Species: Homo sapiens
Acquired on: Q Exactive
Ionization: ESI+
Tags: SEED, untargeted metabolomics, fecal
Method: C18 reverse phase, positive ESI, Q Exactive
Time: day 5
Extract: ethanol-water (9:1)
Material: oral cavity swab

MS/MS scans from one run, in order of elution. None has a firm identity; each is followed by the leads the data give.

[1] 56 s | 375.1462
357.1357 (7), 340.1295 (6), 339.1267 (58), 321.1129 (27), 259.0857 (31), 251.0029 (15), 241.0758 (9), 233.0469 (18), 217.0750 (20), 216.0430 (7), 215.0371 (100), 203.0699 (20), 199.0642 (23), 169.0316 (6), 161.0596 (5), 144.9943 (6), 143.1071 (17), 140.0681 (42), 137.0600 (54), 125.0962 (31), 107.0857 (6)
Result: Low-mass fragments fit 143.1071 C8H15O2+, 107.0857 C8H11+. No formula scored well. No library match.

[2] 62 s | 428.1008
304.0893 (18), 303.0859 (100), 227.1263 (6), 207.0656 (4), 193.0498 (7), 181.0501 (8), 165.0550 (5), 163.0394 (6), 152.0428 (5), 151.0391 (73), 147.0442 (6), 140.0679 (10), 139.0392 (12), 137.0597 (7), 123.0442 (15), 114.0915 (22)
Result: Low-mass fragments fit 139.0392 C7H7O3+, 123.0442 C7H7O2+, 114.0915 C6H12NO+. Tentative formulas, best first: C21H19ClN3O5+, score 0.09. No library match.

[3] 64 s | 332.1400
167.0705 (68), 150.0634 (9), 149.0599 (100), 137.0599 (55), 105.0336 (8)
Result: Tentative formulas, best first: C18H23NO3P+, score 0.12; C19H23ClNO2+, score 0.10. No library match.
